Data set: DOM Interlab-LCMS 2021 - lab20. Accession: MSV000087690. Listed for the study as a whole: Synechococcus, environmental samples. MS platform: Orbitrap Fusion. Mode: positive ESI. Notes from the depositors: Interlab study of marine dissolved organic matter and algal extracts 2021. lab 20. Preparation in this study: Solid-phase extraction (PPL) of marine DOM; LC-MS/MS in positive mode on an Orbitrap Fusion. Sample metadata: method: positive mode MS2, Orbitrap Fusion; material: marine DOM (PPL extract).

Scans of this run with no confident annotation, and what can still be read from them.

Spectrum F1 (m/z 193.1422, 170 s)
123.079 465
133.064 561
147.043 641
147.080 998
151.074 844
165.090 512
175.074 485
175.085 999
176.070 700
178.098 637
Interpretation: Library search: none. Formula: undetermined.

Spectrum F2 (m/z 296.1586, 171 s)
162.101 171 C9H12N3+
222.147 73 C13H20NO2+ (CH2N2O2 lost)
232.095 56 C13H14NO3+ (CH8N2O lost)
246.110 61
250.105 69 C13H16NO4+ (CH6N2 lost)
264.120 72
278.100 178
278.136 165
278.172 155
296.159 999 C14H22N3O4+ precursor
Interpretation: Best ion formula, uncertain: C14H22N3O4+. This ion alone may not settle the call.

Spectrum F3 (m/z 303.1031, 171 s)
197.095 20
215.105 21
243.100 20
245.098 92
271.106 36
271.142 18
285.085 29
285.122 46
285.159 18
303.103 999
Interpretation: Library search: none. Formula: undetermined.

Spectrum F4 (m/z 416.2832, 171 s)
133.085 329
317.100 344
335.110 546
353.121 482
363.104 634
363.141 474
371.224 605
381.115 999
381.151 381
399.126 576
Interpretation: Ion formula C18H42NO9+; adduct and structure open. A better scan would help confirm this. Some main peaks are unassigned, so the spectrum may be mixed.

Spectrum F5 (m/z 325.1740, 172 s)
235.142 12 C13H19N2O2+ (C3H6O3 lost)
251.137 234 C13H19N2O3+ (C3H6O2 lost)
265.152 13 C14H21N2O3+ (C2H4O2 lost)
266.160 180 C14H22N2O3+•
279.133 13
293.111 25
295.127 23 C14H19N2O5+ (C2H6 lost)
307.129 22
310.150 175 C15H22N2O5+•
325.173 999 C16H25N2O5+ precursor
Interpretation: C16H25N2O5+; most likely C16H24N2O5 as [M+H]+. No structure assigned.
Chance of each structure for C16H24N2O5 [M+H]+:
0.15 COC1=C(NC2=CCCCC2)CC(O)(CO)CC1=NCC(=O)O (in silico)
0.85 not listed

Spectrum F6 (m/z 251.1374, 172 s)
120.080 251 C8H10N+
121.075 63 C7H9N2+
177.101 49 C10H13N2O+ (C3H6O2 lost)
191.116 128 C11H15N2O+ (C2H4O2 lost)
195.051 46
205.095 48 C11H13N2O2+ (C2H6O lost)
219.111 259 C12H15N2O2+ (CH4O lost)
233.090 66
233.126 83 C13H17N2O2+ (H2O lost)
251.137 999 C13H19N2O3+ precursor
Interpretation: Best ion formula, uncertain: C13H19N2O3+. This spectrum alone may not be enough to confirm it.

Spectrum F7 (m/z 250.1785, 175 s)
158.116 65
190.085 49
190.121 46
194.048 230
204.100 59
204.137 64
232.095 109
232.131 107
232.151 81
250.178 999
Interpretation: Best ion formula, uncertain: C15H24NO2+.

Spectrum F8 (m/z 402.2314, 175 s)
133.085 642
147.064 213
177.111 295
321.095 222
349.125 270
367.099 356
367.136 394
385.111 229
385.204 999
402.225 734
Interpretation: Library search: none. Formula: undetermined. Mass differences fit NH3 to 385.204. By mass alone: 147.064 C6H11O4+, 133.085 C6H13O3+. Commonly read as 133.085 (polyethylene glycol unit), though other structures fit.

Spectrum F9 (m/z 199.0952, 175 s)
121.064 121 C8H9O+ (C2H6O3 lost)
125.095 34
135.079 999 C9H11O+ (CH2O2 + H2O lost)
139.074 23
145.064 114 C10H9O+ (3 H2O lost)
153.090 190 C9H13O2+ (CH2O2 lost)
163.074 654 C10H11O2+ (2 H2O lost)
181.084 136 C10H13O3+ (H2O lost)
199.095 440 C10H15O4+ precursor
Interpretation: Ion formula C10H15O4+; adduct and structure open. A better scan would help confirm this.

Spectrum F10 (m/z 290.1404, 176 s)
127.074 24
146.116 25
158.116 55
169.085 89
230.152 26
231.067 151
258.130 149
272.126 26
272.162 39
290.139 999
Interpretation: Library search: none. Formula: undetermined. Mass differences fit C3H9N to 231.067. By mass alone: 169.085 C9H13O3+, 158.116 C8H16NO2+, 146.116 C7H16NO2+, 127.074 C7H11O2+.

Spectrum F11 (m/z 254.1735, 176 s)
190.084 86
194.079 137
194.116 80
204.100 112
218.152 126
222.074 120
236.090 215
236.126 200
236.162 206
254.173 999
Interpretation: Best ion formula, uncertain: C14H24NO3+.

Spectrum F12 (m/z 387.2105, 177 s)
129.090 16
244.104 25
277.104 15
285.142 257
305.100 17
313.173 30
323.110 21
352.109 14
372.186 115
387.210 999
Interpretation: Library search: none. Tentative formulas, best first: C18H31N2O7+ (54% of fragment height). By mass alone: 129.090 C7H13O2+.

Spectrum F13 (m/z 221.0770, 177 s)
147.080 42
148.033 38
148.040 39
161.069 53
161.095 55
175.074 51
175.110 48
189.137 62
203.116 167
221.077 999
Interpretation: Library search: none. Formula: undetermined.

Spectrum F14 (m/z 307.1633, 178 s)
229.130 44
230.079 32 C13H12NO3+ (C3H11NO lost)
247.106 70 C13H15N2O3+ (C3H8O lost)
247.142 108 C14H19N2O2+ (C2H4O2 lost)
261.123 50
275.100 73
275.135 176
289.118 98
289.152 185 C16H21N2O3+ (H2O lost)
307.163 999 C16H23N2O4+ precursor
Interpretation: C16H23N2O4+; most likely C16H22N2O4 as [M+H]+. No structure assigned.

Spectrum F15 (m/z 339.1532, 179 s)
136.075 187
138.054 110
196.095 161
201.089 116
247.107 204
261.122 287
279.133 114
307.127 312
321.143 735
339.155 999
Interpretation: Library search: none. Formula: undetermined. Mass differences fit CH4O to 307.127, C8H13NO5 to 136.075. By mass alone: 138.054 C7H8NO2+, 136.075 C8H10NO+. Commonly read as 136.075 (tyrosine immonium), though other structures fit.

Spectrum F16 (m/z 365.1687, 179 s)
255.099 47 C16H15O3+
273.107 46
301.102 55
305.114 58
324.142 61 C16H22NO6+ (C2H3N lost)
333.107 96
333.142 196 C17H21N2O5+ (CH4O lost)
347.121 125
347.157 160 C18H23N2O5+ (H2O lost)
365.169 999 C18H25N2O6+ precursor
Interpretation: Ion formula C18H25N2O6+; adduct and structure open. A better scan would help confirm this.

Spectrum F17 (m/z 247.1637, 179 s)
146.116 999 C7H16NO2+
162.114 90
173.095 89
187.142 259 C9H19N2O2+ (C2H4O2 lost)
201.089 96
201.137 93
203.153 224
229.095 127
229.132 667
247.164 98 C11H23N2O4+ precursor
Interpretation: C11H23N2O4+; most likely C11H22N2O4 as [M+H]+. No structure assigned. Class: Carboxylic acids and derivatives.

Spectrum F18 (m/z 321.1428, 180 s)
201.089 56 C13H13O2+
215.105 47 C14H15O2+
233.126 114 C13H17N2O2+ (C3H4O3 lost)
261.122 66 C14H17N2O3+ (C2H4O2 lost)
275.138 103
289.116 103 C15H17N2O4+ (CH4O lost)
303.095 67
303.133 180
304.116 73 C16H18NO5+ (NH3 lost)
321.143 999 C16H21N2O5+ precursor
Interpretation: Ion formula C16H21N2O5+; adduct and structure open.

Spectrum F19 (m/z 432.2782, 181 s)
133.085 416 C6H13O3+ from *CCOCCOCCO
177.111 341 C8H17O4+ from *CCOCCOCCOCCO
221.137 79 C10H21O5+ from *CCOCCOCCOCCOCCO
239.147 29
283.173 58 C12H27O7+ from *OCCOCCOCCOCCOCCOCCO
327.199 64 C14H31O8+ from *OCCOCCOCCOCCOCCOCCOCCO
371.225 70 C16H35O9+ from *OCCOCCOCCOCCOCCOCCOCCOCCO
415.251 999 C18H39O10+ (NH3 lost)
432.277 78 C18H42NO10+ precursor
Interpretation: [M+NH4]+ of C18H38O10, probably Nonaethylene glycol, OCCOCCOCCOCCOCCOCCOCCOCCOCCO. Class: Organooxygen compounds.
Chance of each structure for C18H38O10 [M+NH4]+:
0.89 Nonaethylene glycol, OCCOCCOCCOCCOCCOCCOCCOCCOCCO
0.11 not listed

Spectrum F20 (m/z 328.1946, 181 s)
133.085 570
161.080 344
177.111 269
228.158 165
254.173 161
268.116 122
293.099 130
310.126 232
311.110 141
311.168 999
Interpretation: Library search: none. Tentative formulas, best first: C13H30NO8+ (43% of fragment height). Under C13H30NO8+: main product ions: 311.168 C13H27O8+, 228.158 C12H22NO3+, 177.111 C8H17O4+, 161.080 C7H13O4+, 133.085 C6H13O3+. Mass differences fit NH3 to 311.168.

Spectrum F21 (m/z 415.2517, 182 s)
133.085 999 C6H13O3+ from *CCOCCOCCO
177.111 355 C8H17O4+ from *CCOCCOCCOCCO
291.083 94
333.094 86
333.130 91
351.104 94
379.135 136
380.137 129
398.147 117
415.252 197 C18H39O10+ precursor
Interpretation: [M+H]+ of C18H38O10, probably Nonaethylene glycol, OCCOCCOCCOCCOCCOCCOCCOCCOCCO. A better scan would help confirm this.
Chance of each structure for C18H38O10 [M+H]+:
0.77 Nonaethylene glycol, OCCOCCOCCOCCOCCOCCOCCOCCOCCO
0.23 not listed

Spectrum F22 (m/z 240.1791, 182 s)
133.085 157
147.100 999 C7H15O3+ (C3H11NO2 lost)
180.064 159
180.100 97
194.116 59
208.059 162
222.074 65
222.111 138
222.147 60
223.152 809 C10H23O5+ (NH3 lost)
Interpretation: [M+NH4]+ of C10H22O5; a weak lead is Tetraglyme, COCCOCCOCCOCCOC or something close to it.
Chance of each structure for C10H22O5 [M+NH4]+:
0.13 Tetraglyme, COCCOCCOCCOCCOC
0.87 not listed

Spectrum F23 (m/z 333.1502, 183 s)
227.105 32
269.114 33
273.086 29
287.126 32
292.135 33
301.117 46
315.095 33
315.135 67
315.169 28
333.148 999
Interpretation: Ion formula C13H26NaO8+; adduct and structure open. This ion alone may not settle the call.

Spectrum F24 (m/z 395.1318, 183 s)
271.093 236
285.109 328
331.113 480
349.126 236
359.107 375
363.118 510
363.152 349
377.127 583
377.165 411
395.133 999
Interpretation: C19H23O9+; most likely C19H22O9 as [M+H]+. No structure assigned.

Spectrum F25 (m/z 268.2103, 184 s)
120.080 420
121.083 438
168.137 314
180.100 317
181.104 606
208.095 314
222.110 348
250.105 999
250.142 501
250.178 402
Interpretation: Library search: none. Formula: undetermined.

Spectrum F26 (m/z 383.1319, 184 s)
259.094 660 C15H15O4+
273.109 557 C16H17O4+
301.104 581 C17H17O5+ (CH6O4 lost)
319.113 832
337.126 679 C17H21O7+ (CH2O2 lost)
347.109 864
351.119 658
365.124 775
365.131 846
383.128 999 C18H23O9+ precursor
Interpretation: C18H23O9+; most likely C18H22O9 as [M+H]+. No structure assigned.

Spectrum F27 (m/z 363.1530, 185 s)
287.137 150 C16H19N2O3+ (C2H4O3 lost)
299.124 77
303.135 53
317.135 48
322.125 64
331.126 217 C17H19N2O5+ (CH4O lost)
345.105 69
345.141 190 C18H21N2O5+ (H2O lost)
345.181 47
363.153 999 C18H23N2O6+ precursor
Interpretation: C18H23N2O6+; most likely C18H22N2O6 as [M+H]+. No structure assigned.
Chance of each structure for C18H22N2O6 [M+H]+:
0.20 COC(=O)C1C(c2ccc(OC)c(OC)c2)c2c([nH][nH]c2=O)CC1(C)O
0.03 COC(=O)C=C(Nc1ccc(N2CCCC(C(=O)O)C2)cc1)C(=O)OC
0.77 not listed

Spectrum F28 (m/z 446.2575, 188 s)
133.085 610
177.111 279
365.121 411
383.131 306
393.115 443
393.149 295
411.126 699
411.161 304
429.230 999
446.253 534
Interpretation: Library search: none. Formula: undetermined. Mass differences fit NH3 to 429.230. By mass alone: 133.085 C6H13O3+. Commonly read as 133.085 (polyethylene glycol unit), though other structures fit.

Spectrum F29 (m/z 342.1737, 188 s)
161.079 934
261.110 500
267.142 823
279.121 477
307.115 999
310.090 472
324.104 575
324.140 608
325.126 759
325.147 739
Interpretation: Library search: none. Formula: undetermined. Mass differences fit NH3 to 325.147, C2H5NO2 to 267.142. By mass alone: 161.079 C7H13O4+.

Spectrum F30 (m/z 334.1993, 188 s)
133.064 7 C9H9O+
176.142 17 C12H18N+
234.147 7 C14H20NO2+
288.193 13 C18H26NO2+ (CH2O2 lost)
293.149 12
298.178 9 C19H24NO2+ (2 H2O lost)
316.114 13
316.154 11
316.188 124 C19H26NO3+ (H2O lost)
334.198 999 C19H28NO4+ precursor
Interpretation: C19H28NO4+; most likely C19H27NO4 as [M+H]+. No structure assigned.

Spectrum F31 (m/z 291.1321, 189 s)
124.075 175 C7H10NO+
215.116 232 C13H15N2O+ (C2H4O3 lost)
217.096 86 C12H13N2O2+ (C3H6O2 lost)
231.111 71 C13H15N2O2+ (C2H4O2 lost)
245.127 460 C14H17N2O2+ (CH2O2 lost)
246.110 62 C14H16NO3+ (CH3NO lost)
259.106 158 C14H15N2O3+ (CH4O lost)
273.122 140 C15H17N2O3+ (H2O lost)
274.105 64 C15H16NO4+ (NH3 lost)
291.132 999 C15H19N2O4+ precursor
Interpretation: Ion formula C15H19N2O4+; adduct and structure open. A better scan would help confirm this.

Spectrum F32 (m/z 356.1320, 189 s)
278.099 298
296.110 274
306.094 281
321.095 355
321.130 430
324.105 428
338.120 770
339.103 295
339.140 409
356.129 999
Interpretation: Ion formula C16H22NO8+; adduct and structure open.

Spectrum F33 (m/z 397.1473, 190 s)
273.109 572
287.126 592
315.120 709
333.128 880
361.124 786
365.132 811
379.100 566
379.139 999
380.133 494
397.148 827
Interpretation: C19H25O9+; most likely C19H24O9 as [M+H]+. No structure assigned.

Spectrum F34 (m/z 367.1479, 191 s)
164.069 260 C9H10NO2+
229.062 232
257.115 238 C16H17O3+
275.124 230
285.110 229
303.118 345
307.129 249
335.122 751 C16H19N2O6+ (CH4O lost)
349.137 633 C17H21N2O6+ (H2O lost)
367.146 999 C17H23N2O7+ precursor
Interpretation: C17H23N2O7+; most likely C17H22N2O7 as [M+H]+. No structure assigned.
